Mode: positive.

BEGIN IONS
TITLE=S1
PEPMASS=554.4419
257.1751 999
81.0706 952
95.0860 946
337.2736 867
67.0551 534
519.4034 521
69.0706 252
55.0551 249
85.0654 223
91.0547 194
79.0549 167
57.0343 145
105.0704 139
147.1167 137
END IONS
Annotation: Tentative composition C32H60NO6+. CE 27.5.
Peak assignments: m/z 337.2736 C21H37O3+ | m/z 257.1751 C14H25O4+ | m/z 147.1167 C11H15+ | m/z 105.0704 C8H9+ | m/z 95.0860 C7H11+ | m/z 91.0547 C7H7+ | m/z 85.0654 C5H9O+ | m/z 81.0706 C6H9+ | m/z 79.0549 C6H7+ | m/z 69.0706 C5H9+ | m/z 67.0551 C5H7+ | m/z 57.0343 C3H5O+ | m/z 55.0551 C4H7+

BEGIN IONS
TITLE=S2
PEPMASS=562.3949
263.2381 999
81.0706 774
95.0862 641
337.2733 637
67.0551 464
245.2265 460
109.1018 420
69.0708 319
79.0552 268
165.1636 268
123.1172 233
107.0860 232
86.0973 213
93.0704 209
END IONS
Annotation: Low-mass fragments fit 165.1636 C12H21+, 123.1172 C9H15+, 109.1018 C8H13+, 107.0860 C8H11+, 95.0862 C7H11+, 93.0704 C7H9+, 81.0706 C6H9+. No formula scored well. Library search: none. CE 27.5.

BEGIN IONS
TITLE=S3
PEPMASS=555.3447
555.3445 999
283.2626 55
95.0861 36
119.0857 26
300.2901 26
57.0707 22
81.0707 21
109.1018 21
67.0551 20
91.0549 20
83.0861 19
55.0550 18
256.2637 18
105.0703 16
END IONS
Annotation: Low-mass fragments fit 119.0857 C9H11+, 109.1018 C8H13+, 105.0703 C8H9+, 95.0861 C7H11+, 91.0549 C7H7+, 83.0861 C6H11+. Commonly read as 91.0549 (benzyl or tropylium), though other structures fit. No formula scored well. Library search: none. CE 27.5.

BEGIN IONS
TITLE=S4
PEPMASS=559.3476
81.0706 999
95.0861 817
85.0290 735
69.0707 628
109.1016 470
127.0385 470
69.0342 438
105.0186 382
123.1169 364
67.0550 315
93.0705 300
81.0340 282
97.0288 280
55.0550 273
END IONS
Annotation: Low-mass fragments fit 123.1169 C9H15+, 109.1016 C8H13+, 105.0186 C3H5O4+, 97.0288 C5H5O2+, 95.0861 C7H11+, 93.0705 C7H9+, 85.0290 C4H5O2+, 81.0340 C5H5O+. No formula scored well. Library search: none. CE 27.5.

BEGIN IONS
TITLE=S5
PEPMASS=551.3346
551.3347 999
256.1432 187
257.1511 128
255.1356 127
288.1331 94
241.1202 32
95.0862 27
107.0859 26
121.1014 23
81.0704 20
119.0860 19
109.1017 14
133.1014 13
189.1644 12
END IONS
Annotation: Tentative composition C32H48NaO6+. CE 27.5.
Peak assignments: m/z 551.3347 precursor | m/z 288.1331 C15H21NaO4+• | m/z 257.1511 C15H22NaO2+ | m/z 256.1432 C15H21NaO2+• | m/z 255.1356 C15H20NaO2+ | m/z 241.1202 C14H18NaO2+ | m/z 189.1644 C14H21+ | m/z 133.1014 C10H13+ | m/z 121.1014 C9H13+ | m/z 119.0860 C9H11+ | m/z 109.1017 C8H13+ | m/z 107.0859 C8H11+ | m/z 95.0862 C7H11+ | m/z 81.0704 C6H9+

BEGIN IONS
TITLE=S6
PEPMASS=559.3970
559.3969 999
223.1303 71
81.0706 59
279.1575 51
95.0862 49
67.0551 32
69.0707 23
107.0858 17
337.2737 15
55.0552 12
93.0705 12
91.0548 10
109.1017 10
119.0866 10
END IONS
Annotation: Tentative composition C32H56NaO6+. CE 27.5.
Peak assignments: m/z 559.3969 precursor | m/z 337.2737 C21H37O3+ | m/z 279.1575 C14H24NaO4+ | m/z 223.1303 C11H20NaO3+ | m/z 119.0866 C9H11+ | m/z 109.1017 C8H13+ | m/z 107.0858 C8H11+ | m/z 95.0862 C7H11+ | m/z 93.0705 C7H9+ | m/z 91.0548 C7H7+ | m/z 81.0706 C6H9+ | m/z 69.0707 C5H9+ | m/z 67.0551 C5H7+ | m/z 55.0552 C4H7+

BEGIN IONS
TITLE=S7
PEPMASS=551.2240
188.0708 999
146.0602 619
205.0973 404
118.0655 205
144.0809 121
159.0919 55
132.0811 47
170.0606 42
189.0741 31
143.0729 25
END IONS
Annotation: Ranked ion formulas (unconfirmed): C26H35N2O11+ 0.54. Assuming C26H35N2O11+: fragments: 205.0973 C11H13N2O2+, 188.0708 C11H10NO2+, 170.0606 C11H8NO+, 159.0919 C10H11N2+, 146.0602 C9H8NO+, 144.0809 C10H10N+, 132.0811 C9H10N+, 118.0655 C8H8N+. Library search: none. CE 27.5.

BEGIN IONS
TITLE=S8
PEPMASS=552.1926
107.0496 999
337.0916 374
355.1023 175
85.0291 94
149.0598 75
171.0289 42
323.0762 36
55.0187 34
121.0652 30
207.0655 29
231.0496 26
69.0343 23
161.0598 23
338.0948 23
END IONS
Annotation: Tentative composition C22H34NO15+. CE 27.5.
Peak assignments: m/z 355.1023 C16H19O9+ | m/z 171.0289 C7H7O5+ | m/z 149.0598 C9H9O2+ | m/z 107.0496 C7H7O+ | m/z 85.0291 C4H5O2+

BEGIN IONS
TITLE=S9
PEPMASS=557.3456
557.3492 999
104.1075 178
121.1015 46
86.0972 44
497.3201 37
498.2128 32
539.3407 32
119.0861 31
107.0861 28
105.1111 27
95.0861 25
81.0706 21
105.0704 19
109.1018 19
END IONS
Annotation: Low-mass fragments fit 121.1015 C9H13+, 119.0861 C9H11+, 109.1018 C8H13+, 107.0861 C8H11+, 105.0704 C8H9+, 104.1075 C5H14NO+, 95.0861 C7H11+, 86.0972 C5H12N+, 81.0706 C6H9+. Commonly read as 104.1075 (choline), 86.0972 (leucine or isoleucine immonium), though other structures fit. No formula scored well. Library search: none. CE 27.5.

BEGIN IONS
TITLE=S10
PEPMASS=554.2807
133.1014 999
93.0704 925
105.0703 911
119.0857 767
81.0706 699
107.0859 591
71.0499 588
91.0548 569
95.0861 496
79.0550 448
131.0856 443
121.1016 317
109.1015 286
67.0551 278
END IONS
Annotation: C24H44NO13+; most likely C24H40O13 as [M+NH4]+. No structure assigned. CE 27.5.
Peak assignments: m/z 133.1014 C10H13+ | m/z 131.0856 C10H11+ | m/z 121.1016 C9H13+ | m/z 119.0857 C9H11+ | m/z 109.1015 C8H13+ | m/z 107.0859 C8H11+ | m/z 105.0703 C8H9+ | m/z 95.0861 C7H11+ | m/z 93.0704 C7H9+ | m/z 91.0548 C7H7+ | m/z 81.0706 C6H9+ | m/z 79.0550 C6H7+ | m/z 71.0499 C4H7O+ | m/z 67.0551 C5H7+

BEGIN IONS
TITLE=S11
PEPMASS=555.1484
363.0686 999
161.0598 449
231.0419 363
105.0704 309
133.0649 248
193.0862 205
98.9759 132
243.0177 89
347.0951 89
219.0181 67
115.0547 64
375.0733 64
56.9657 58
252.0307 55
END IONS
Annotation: Mass differences fit C12H20O10 to 231.0419. Low-mass fragments fit 115.0547 C9H7+, 105.0704 C8H9+. No formula scored well. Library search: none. CE 27.5.

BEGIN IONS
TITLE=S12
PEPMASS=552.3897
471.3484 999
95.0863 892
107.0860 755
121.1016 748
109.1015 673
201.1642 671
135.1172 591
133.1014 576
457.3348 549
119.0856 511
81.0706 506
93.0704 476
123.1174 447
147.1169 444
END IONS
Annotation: Tentative composition C31H54NO7+. CE 27.5.
Peak assignments: m/z 471.3484 C30H47O4+ (loss of CH7NO3) | m/z 201.1642 C15H21+ | m/z 147.1169 C11H15+ | m/z 135.1172 C10H15+ | m/z 133.1014 C10H13+ | m/z 123.1174 C9H15+ | m/z 121.1016 C9H13+ | m/z 119.0856 C9H11+ | m/z 109.1015 C8H13+ | m/z 107.0860 C8H11+ | m/z 95.0863 C7H11+ | m/z 93.0704 C7H9+ | m/z 81.0706 C6H9+

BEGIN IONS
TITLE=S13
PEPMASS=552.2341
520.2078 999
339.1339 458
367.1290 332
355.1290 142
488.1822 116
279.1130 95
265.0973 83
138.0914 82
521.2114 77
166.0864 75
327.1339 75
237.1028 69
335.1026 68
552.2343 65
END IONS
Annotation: C29H34N3O8+; most likely C29H33N3O8 as [M+H]+. No structure assigned. CE 27.5.
Peak assignments: m/z 552.2343 precursor | m/z 520.2078 C28H30N3O7+ (loss of CH4O) | m/z 488.1822 C27H26N3O6+ (loss of C2H8O2) | m/z 367.1290 C20H19N2O5+ | m/z 355.1290 C19H19N2O5+ | m/z 339.1339 C19H19N2O4+ | m/z 335.1026 C19H15N2O4+ | m/z 327.1339 C18H19N2O4+ | m/z 279.1130 C17H15N2O2+ | m/z 265.0973 C16H13N2O2+ | m/z 237.1028 C15H13N2O+ | m/z 166.0864 C9H12NO2+ | m/z 138.0914 C8H12NO+

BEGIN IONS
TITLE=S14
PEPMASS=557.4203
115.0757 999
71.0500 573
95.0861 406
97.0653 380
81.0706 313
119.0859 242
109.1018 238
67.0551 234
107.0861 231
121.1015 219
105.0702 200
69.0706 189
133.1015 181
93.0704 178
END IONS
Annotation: C35H57O5+; most likely C35H56O5 as [M+H]+. No structure assigned. Class: Prenol lipids. CE 27.5.
Peak assignments: m/z 133.1015 C10H13+ | m/z 121.1015 C9H13+ | m/z 119.0859 C9H11+ | m/z 115.0757 C6H11O2+ | m/z 109.1018 C8H13+ | m/z 107.0861 C8H11+ | m/z 105.0702 C8H9+ | m/z 97.0653 C6H9O+ | m/z 95.0861 C7H11+ | m/z 93.0704 C7H9+ | m/z 81.0706 C6H9+ | m/z 71.0500 C4H7O+ | m/z 69.0706 C5H9+ | m/z 67.0551 C5H7+

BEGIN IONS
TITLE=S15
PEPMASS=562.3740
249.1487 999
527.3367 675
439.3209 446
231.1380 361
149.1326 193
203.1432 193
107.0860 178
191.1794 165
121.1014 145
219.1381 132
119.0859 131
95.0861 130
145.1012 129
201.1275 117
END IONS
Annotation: Tentative composition C32H52NO7+. CE 27.5.
Peak assignments: m/z 527.3367 C32H47O6+ (loss of H2O + NH3) | m/z 439.3209 C29H43O3+ | m/z 249.1487 C15H21O3+ | m/z 231.1380 C15H19O2+ | m/z 219.1381 C14H19O2+ | m/z 203.1432 C14H19O+ | m/z 201.1275 C14H17O+ | m/z 191.1794 C14H23+ | m/z 149.1326 C11H17+ | m/z 145.1012 C11H13+ | m/z 121.1014 C9H13+ | m/z 119.0859 C9H11+ | m/z 107.0860 C8H11+ | m/z 95.0861 C7H11+

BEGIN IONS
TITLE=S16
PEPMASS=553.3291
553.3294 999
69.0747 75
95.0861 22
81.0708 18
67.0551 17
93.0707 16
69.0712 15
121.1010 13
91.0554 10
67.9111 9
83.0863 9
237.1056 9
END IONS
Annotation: Low-mass fragments fit 121.1010 C9H13+, 95.0861 C7H11+. No formula scored well. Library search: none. CE 27.5.

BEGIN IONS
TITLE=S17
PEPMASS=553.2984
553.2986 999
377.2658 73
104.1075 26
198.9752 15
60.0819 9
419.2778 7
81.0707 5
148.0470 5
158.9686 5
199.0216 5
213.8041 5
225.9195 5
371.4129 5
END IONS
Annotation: Tentative composition C27H46NaO10+. CE 27.5.

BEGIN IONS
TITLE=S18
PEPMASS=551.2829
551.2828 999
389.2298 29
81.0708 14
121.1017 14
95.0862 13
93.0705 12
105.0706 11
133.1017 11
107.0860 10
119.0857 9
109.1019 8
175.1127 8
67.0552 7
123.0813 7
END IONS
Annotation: Tentative composition C27H44NaO10+. CE 27.5.
Peak assignments: m/z 551.2828 precursor | m/z 389.2298 C21H34NaO5+ | m/z 175.1127 C12H15O+ | m/z 133.1017 C10H13+ | m/z 123.0813 C8H11O+ | m/z 121.1017 C9H13+ | m/z 119.0857 C9H11+ | m/z 109.1019 C8H13+ | m/z 107.0860 C8H11+ | m/z 105.0706 C8H9+ | m/z 95.0862 C7H11+ | m/z 93.0705 C7H9+ | m/z 81.0708 C6H9+ | m/z 67.0552 C5H7+

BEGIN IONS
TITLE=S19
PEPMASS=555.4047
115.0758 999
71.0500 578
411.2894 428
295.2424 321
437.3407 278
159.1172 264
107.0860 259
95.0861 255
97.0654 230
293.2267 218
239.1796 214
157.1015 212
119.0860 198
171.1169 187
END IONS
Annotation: Tentative composition C35H55O5+. CE 27.5.
Peak assignments: m/z 411.2894 C27H39O3+ | m/z 295.2424 C22H31+ | m/z 293.2267 C22H29+ | m/z 239.1796 C18H23+ | m/z 171.1169 C13H15+ | m/z 159.1172 C12H15+ | m/z 157.1015 C12H13+ | m/z 119.0860 C9H11+ | m/z 115.0758 C6H11O2+ | m/z 107.0860 C8H11+ | m/z 97.0654 C6H9O+ | m/z 95.0861 C7H11+ | m/z 71.0500 C4H7O+

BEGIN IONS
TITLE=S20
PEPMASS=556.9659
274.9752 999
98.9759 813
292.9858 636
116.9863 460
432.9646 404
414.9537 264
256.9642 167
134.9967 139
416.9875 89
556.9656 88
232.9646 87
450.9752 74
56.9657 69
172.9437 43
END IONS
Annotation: Reads as inorganic or metal-containing ion. CE 27.5.

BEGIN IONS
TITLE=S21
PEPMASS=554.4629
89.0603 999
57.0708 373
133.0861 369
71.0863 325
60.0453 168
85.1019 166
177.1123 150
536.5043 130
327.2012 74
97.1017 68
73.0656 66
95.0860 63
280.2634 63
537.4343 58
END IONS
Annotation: [M+NH4]+ of C29H60O8; a weak lead is CCCCCCCCCCCCCCCOCCOCCOCCOCCOCCOCCOCCO or something close to it. Class: Organooxygen compounds. CE 27.5.
Peak assignments: m/z 327.2012 C14H31O8+ | m/z 280.2634 C18H34NO+ | m/z 97.1017 C7H13+ | m/z 95.0860 C7H11+ | m/z 85.1019 C6H13+ | m/z 73.0656 C4H9O+ | m/z 71.0863 C5H11+ | m/z 57.0708 C4H9+
Structure candidates for C29H60O8 [M+NH4]+, most likely first: CCCCCCCCCCCCCCCOCCOCCOCCOCCOCCOCCOCCO: 62% | something else: 38%

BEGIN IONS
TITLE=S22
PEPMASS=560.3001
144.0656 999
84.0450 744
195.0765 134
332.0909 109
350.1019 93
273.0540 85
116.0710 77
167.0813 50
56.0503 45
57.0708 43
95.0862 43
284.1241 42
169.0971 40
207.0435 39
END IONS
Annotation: Low-mass fragments fit 144.0656 C6H10NO3+, 116.0710 C5H10NO2+, 84.0450 C4H6NO+. Commonly read as 84.0450 (glutamate or glutamine fragment), though other structures fit. Ranked ion formulas (unconfirmed): C26H46N3O8S+ 0.42. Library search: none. CE 27.5.

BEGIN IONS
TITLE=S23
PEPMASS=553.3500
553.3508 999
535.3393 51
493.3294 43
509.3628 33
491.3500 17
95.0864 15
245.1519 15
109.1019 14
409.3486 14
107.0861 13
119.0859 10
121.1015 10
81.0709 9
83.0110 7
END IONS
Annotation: C32H50NaO6+; most likely C32H50O6 as [M+Na]+. No structure assigned. Class: Prenol lipids. CE 27.5.
Peak assignments: m/z 553.3508 precursor | m/z 535.3393 C32H48NaO5+ (loss of H2O) | m/z 509.3628 C31H50NaO4+ (loss of CO2) | m/z 493.3294 C30H46NaO4+ (loss of C2H4O2) | m/z 491.3500 C31H48NaO3+ (loss of CH2O3) | m/z 409.3486 C29H45O+ | m/z 245.1519 C14H22NaO2+ | m/z 121.1015 C9H13+ | m/z 119.0859 C9H11+ | m/z 109.1019 C8H13+ | m/z 107.0861 C8H11+ | m/z 95.0864 C7H11+ | m/z 83.0110 C2H4NaO2+ | m/z 81.0709 C6H9+

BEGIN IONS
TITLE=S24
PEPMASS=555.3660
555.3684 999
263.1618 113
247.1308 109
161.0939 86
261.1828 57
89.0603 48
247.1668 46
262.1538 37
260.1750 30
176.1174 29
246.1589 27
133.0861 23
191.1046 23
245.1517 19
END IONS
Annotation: Tentative composition C32H52NaO6+. CE 27.5.
Peak assignments: m/z 555.3684 precursor | m/z 263.1618 C14H24NaO3+ | m/z 261.1828 C15H26NaO2+ | m/z 247.1668 C14H24NaO2+ | m/z 247.1308 C13H20NaO3+ | m/z 245.1517 C14H22NaO2+ | m/z 191.1046 C10H16NaO2+ | m/z 161.0939 C9H14NaO+

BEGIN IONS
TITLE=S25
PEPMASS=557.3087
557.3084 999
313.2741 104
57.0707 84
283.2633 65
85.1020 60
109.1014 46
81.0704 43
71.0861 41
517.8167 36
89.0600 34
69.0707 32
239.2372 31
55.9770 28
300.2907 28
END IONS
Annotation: Tentative composition C30H46NaO8+. CE 27.5.
Peak assignments: m/z 557.3084 precursor | m/z 313.2741 C19H37O3+ | m/z 283.2633 C18H35O2+ | m/z 239.2372 C16H31O+ | m/z 109.1014 C8H13+ | m/z 85.1020 C6H13+ | m/z 81.0704 C6H9+ | m/z 71.0861 C5H11+ | m/z 69.0707 C5H9+ | m/z 57.0707 C4H9+

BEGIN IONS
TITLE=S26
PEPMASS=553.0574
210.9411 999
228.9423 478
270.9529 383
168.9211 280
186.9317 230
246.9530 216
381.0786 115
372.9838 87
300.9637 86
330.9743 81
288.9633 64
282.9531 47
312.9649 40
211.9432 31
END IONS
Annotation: Reads as inorganic or metal-containing ion. CE 27.5.

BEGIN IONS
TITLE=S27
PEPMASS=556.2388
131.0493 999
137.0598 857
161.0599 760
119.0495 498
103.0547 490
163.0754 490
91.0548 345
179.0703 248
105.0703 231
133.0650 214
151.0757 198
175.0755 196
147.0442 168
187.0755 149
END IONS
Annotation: [M+NH4]+ of C26H34O12; a weak lead is COc1cc(C(OC2OC(CO)C(O)C(O)C2O)C(CO)Oc2ccc(C=CCO)cc2OC)ccc1O or something close to it. CE 27.5.
Peak assignments: m/z 187.0755 C12H11O2+ | m/z 179.0703 C10H11O3+ | m/z 175.0755 C11H11O2+ | m/z 163.0754 C10H11O2+ | m/z 161.0599 C10H9O2+ | m/z 151.0757 C9H11O2+ | m/z 147.0442 C9H7O2+ | m/z 137.0598 C8H9O2+ | m/z 133.0650 C9H9O+ | m/z 131.0493 C9H7O+ | m/z 119.0495 C8H7O+ | m/z 105.0703 C8H9+ | m/z 103.0547 C8H7+ | m/z 91.0548 C7H7+
Structure candidates for C26H34O12 [M+NH4]+, most likely first: Citrusin A, COc1cc(C=CCO)ccc1OC(CO)C(O)c1ccc(OC2OC(CO)C(O)C(O)C2O)c(OC)c1: 30% | COc1ccc(C(OC2OC(CO)C(O)C(O)C2O)C(CO)Oc2ccc(C=CCO)cc2OC)cc1O: 13% | COc1cc(C(OC2OC(CO)C(O)C(O)C2O)C(CO)Oc2ccc(C=CCO)cc2OC)ccc1O: 11% | COc1cc(C(O)C(CO)Oc2ccc(C=CCOC3OC(CO)C(O)C(O)C3O)cc2OC)ccc1O: 7% | COc1cc(C(O)C(COC2OC(CO)C(O)C(O)C2O)Oc2ccc(C=CCO)cc2OC)ccc1O: 7% | something else: 32%

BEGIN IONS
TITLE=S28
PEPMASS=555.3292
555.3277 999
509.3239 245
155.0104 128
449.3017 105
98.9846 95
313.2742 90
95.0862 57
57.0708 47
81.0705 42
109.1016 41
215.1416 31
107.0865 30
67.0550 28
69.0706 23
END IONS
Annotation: Tentative composition C31H48NaO7+. CE 27.5.
Peak assignments: m/z 555.3277 precursor | m/z 509.3239 C30H46NaO5+ (loss of CH2O2) | m/z 313.2742 C19H37O3+ | m/z 215.1416 C13H20NaO+ | m/z 109.1016 C8H13+ | m/z 107.0865 C8H11+ | m/z 95.0862 C7H11+ | m/z 81.0705 C6H9+ | m/z 69.0706 C5H9+ | m/z 67.0550 C5H7+ | m/z 57.0708 C4H9+

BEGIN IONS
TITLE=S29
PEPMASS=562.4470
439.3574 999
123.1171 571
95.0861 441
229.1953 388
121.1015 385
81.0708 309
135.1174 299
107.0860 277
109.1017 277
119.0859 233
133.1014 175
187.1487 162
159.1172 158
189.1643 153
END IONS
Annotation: C34H60NO5+; most likely C34H56O5 as [M+NH4]+. No structure assigned. CE 27.5.
Peak assignments: m/z 229.1953 C17H25+ | m/z 189.1643 C14H21+ | m/z 187.1487 C14H19+ | m/z 159.1172 C12H15+ | m/z 135.1174 C10H15+ | m/z 133.1014 C10H13+ | m/z 123.1171 C9H15+ | m/z 121.1015 C9H13+ | m/z 119.0859 C9H11+ | m/z 109.1017 C8H13+ | m/z 107.0860 C8H11+ | m/z 95.0861 C7H11+ | m/z 81.0708 C6H9+

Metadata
Organism listed for the study: Platycodon grandiflorus
MS platform: Q Exactive
Title: Reference metabolome of Platycodon grandiflorus, several tissues, redundant spectra removed
